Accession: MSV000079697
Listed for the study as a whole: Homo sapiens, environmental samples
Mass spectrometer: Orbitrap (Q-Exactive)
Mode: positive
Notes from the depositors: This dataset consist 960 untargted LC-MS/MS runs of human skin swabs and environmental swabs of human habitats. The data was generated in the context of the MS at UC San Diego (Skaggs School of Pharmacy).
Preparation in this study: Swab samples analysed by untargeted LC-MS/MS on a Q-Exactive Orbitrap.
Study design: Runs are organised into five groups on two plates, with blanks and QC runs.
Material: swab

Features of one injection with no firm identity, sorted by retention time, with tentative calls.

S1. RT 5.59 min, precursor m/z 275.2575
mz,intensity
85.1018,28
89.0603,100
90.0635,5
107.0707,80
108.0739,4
[M+H]+ of C16H34O3; probably 2-(2-dodecoxyethoxy)ethanol, CCCCCCCCCCCCOCCOCCO or a near isomer. Class: Organooxygen compounds.
Candidates for C16H34O3 [M+H]+, with the chance of each: 2-(2-dodecoxyethoxy)ethanol, CCCCCCCCCCCCOCCOCCO, p=0.75; other, p=0.25

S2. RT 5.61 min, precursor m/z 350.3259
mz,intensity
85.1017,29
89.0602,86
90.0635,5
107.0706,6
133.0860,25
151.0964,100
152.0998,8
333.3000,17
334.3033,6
[M+NH4]+ of C19H40O4; a weak lead is 2-[2-(2-tridecoxyethoxy)ethoxy]ethanol, CCCCCCCCCCCCCOCCOCCOCCO or something close to it. Class: Organooxygen compounds.
Candidates for C19H40O4 [M+NH4]+, with the chance of each: 2-[2-(2-tridecoxyethoxy)ethoxy]ethanol, CCCCCCCCCCCCCOCCOCCOCCO, p=0.56; 2-[2-[2-(11-methyldodecoxy)ethoxy]ethoxy]ethanol, CC(C)CCCCCCCCCCOCCOCCOCCO, p=0.07; other, p=0.37

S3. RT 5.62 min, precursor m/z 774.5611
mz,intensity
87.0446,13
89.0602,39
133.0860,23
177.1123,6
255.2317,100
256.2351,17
[M+NH4]+ of C38H76O14; probably CCCCCCCCCCCCCC(=O)OCCOCCOCCOCCOCCOCCOCCOCCOCCOCCOCCOCCO or a near isomer.
Candidates for C38H76O14 [M+NH4]+, with the chance of each: CCCCCCCCCCCCCC(=O)OCCOCCOCCOCCOCCOCCOCCOCCOCCOCCOCCOCCO, p=0.71; other, p=0.29

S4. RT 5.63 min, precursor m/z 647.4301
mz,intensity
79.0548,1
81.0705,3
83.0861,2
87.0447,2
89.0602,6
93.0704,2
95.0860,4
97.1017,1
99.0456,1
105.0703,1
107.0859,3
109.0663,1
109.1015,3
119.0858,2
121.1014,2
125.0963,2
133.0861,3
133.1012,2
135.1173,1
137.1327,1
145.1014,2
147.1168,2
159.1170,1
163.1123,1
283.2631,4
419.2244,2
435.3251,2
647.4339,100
By mass alone: 133.0861 C6H13O3+, 121.1014 C9H13+, 109.1015 C8H13+, 107.0859 C8H11+, 95.0860 C7H11+, 93.0704 C7H9+, 89.0602 C4H9O2+, 81.0705 C6H9+. Often a marker: 133.0861 (polyethylene glycol unit), 89.0602 (polyethylene glycol unit); isomers are possible.

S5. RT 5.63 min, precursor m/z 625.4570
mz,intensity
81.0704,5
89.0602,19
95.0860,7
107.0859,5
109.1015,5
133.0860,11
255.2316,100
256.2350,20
By mass alone: 133.0860 C6H13O3+, 95.0860 C7H11+, 89.0602 C4H9O2+. Often a marker: 89.0602 (polyethylene glycol unit); isomers are possible.

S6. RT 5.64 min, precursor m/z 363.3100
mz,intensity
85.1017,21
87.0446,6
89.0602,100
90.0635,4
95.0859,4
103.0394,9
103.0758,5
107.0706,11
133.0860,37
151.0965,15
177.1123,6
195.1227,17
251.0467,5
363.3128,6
[M+H]+ of C20H42O5; a weak lead is 3,6,9,12-Tetraoxatetracosan-1-ol, CCCCCCCCCCCCOCCOCCOCCOCCO or something close to it. Class: Organooxygen compounds.
Candidates for C20H42O5 [M+H]+, with the chance of each: 3,6,9,12-Tetraoxatetracosan-1-ol, CCCCCCCCCCCCOCCOCCOCCOCCO, p=0.30; 2-[2-[2-[2-(3-methylundecoxy)ethoxy]ethoxy]ethoxy]ethanol, CCCCCCCCC(C)CCOCCOCCOCCOCCO, p=0.03; other, p=0.67

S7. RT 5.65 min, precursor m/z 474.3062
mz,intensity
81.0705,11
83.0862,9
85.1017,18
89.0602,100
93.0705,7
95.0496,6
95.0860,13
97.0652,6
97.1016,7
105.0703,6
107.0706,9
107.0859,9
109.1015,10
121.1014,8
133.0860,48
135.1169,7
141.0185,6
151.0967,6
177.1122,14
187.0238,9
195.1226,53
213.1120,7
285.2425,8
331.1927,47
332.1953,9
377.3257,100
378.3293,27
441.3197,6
[M+NH4]+ of C21H44O8S; a weak lead is CCCCCCCCCCCCCOCCOCCOCCOCCOS(=O)(=O)O or something close to it. Class: Organic sulfuric acids and derivatives.
Candidates for C21H44O8S [M+NH4]+, with the chance of each: CCCCCCCCCCCCCOCCOCCOCCOCCOS(=O)(=O)O, p=0.58; other, p=0.42

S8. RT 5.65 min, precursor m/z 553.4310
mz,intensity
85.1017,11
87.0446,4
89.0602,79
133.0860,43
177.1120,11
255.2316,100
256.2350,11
Likely formula C29H60O9 ([M+H]+, ion C29H61O9+). Class: Organooxygen compounds.
Candidates for C29H60O9 [M+H]+, with the chance of each: CCCCCCCCCCCCCOCCOCCOCCOCCOCCOCCOCCOCCO, p=0.28; other, p=0.72

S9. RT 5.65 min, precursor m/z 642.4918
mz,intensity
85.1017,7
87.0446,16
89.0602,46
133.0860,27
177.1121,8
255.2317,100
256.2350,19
Formula candidates: C36H68NO8+ (score 0.18, explains 86%). By mass alone: 133.0860 C6H13O3+, 89.0602 C4H9O2+, 87.0446 C4H7O2+, 85.1017 C6H13+. Often a marker: 133.0860 (polyethylene glycol unit), 89.0602 (polyethylene glycol unit); isomers are possible.

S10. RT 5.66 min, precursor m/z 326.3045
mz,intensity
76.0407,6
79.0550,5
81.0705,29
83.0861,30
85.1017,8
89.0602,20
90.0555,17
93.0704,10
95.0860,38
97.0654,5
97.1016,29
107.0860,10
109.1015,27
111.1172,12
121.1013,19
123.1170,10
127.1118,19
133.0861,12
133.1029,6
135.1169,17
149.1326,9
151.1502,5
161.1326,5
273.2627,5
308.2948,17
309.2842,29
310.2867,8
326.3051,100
A weak lead: NAE 18:1, C20H39NO2, [M+H]+.

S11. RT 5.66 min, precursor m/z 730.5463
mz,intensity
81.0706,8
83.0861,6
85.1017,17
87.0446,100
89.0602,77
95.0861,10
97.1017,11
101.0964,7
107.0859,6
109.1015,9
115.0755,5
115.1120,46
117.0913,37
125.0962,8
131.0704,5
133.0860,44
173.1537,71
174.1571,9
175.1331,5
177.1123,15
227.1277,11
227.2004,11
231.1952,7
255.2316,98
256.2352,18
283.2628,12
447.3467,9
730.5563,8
Formula candidates: C40H76NO10+ (score 0.79, explains 90%). By mass alone: 173.1537 C10H21O2+, 133.0860 C6H13O3+, 117.0913 C6H13O2+, 115.1120 C7H15O+, 97.1017 C7H13+, 89.0602 C4H9O2+, 87.0446 C4H7O2+, 85.1017 C6H13+. Often a marker: 133.0860 (polyethylene glycol unit), 89.0602 (polyethylene glycol unit); isomers are possible.

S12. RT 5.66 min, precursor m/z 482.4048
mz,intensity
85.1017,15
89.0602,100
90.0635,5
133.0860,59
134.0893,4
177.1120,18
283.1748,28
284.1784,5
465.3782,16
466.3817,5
Likely formula C25H52O7 ([M+NH4]+, ion C25H56NO7+). Class: Organooxygen compounds.
Candidates for C25H52O7 [M+NH4]+, with the chance of each: CCCCCCCCCCCCCOCCOCCOCCOCCOCCOCCO, p=0.27; CCCCCCCCCCCC(C)OCCOCCOCCOCCOCCOCCO (in silico), p=0.08; other, p=0.65

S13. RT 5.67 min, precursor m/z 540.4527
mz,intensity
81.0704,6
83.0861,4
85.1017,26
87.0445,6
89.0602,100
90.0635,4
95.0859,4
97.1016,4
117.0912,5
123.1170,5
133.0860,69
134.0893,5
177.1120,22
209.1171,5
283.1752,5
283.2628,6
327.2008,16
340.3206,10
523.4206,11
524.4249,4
By mass alone: 133.0860 C6H13O3+, 123.1170 C9H15+, 117.0912 C6H13O2+, 89.0602 C4H9O2+, 87.0445 C4H7O2+, 85.1017 C6H13+, 81.0704 C6H9+. Often a marker: 133.0860 (polyethylene glycol unit), 89.0602 (polyethylene glycol unit); isomers are possible.

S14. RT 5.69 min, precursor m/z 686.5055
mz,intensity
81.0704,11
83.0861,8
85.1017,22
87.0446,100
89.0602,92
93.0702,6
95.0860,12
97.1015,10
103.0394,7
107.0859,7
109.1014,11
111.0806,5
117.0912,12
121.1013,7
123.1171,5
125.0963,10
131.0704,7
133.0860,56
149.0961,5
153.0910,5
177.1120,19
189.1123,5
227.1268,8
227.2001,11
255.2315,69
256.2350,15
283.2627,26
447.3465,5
[M+NH4]+ of C34H68O12; a weak lead is CCCCCCCCCCCCCC(=O)OCCOCCOCCOCCOCCOCCOCCOCCOCCOCCO or something close to it.
Candidates for C34H68O12 [M+NH4]+, with the chance of each: CCCCCCCCCCCCCC(=O)OCCOCCOCCOCCOCCOCCOCCOCCOCCOCCO, p=0.64; other, p=0.36

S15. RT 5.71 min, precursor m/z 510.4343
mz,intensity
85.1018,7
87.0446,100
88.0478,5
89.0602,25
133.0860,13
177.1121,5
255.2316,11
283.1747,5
Tentative composition C27H60NO7+. A better scan would help confirm this.

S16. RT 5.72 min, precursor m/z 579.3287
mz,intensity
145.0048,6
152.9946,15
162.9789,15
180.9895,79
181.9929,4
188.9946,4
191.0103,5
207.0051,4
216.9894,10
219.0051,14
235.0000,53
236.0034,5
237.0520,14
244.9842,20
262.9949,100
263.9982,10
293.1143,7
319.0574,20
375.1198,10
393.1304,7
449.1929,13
Likely formula C28H51O10P ([M+H]+, ion C28H52O10P+).
Candidates for C28H51O10P [M+H]+, with the chance of each: CCCCOC(=O)CC(C(=O)OCCCC)P(=O)(OCCCC)C(CC(=O)OCCCC)C(=O)OCCCC (in silico), p=0.18; other, p=0.82

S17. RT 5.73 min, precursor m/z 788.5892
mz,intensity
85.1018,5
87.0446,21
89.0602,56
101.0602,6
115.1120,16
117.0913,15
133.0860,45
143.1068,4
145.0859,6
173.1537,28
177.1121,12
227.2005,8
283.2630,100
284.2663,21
By mass alone: 173.1537 C10H21O2+, 145.0859 C7H13O3+, 133.0860 C6H13O3+, 117.0913 C6H13O2+, 115.1120 C7H15O+, 101.0602 C5H9O2+, 89.0602 C4H9O2+, 87.0446 C4H7O2+. Often a marker: 133.0860 (polyethylene glycol unit), 89.0602 (polyethylene glycol unit); isomers are possible.

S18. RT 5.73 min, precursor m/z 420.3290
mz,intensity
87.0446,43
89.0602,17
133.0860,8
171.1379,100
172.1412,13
By mass alone: 133.0860 C6H13O3+, 89.0602 C4H9O2+, 87.0446 C4H7O2+. Often a marker: 89.0602 (polyethylene glycol unit); isomers are possible.

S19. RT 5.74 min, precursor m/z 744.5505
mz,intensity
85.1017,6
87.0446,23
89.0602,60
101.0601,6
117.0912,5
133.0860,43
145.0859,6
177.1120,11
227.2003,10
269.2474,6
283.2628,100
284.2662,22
By mass alone: 145.0859 C7H13O3+, 133.0860 C6H13O3+, 101.0601 C5H9O2+, 89.0602 C4H9O2+, 87.0446 C4H7O2+, 85.1017 C6H13+. Often a marker: 133.0860 (polyethylene glycol unit), 89.0602 (polyethylene glycol unit); isomers are possible.
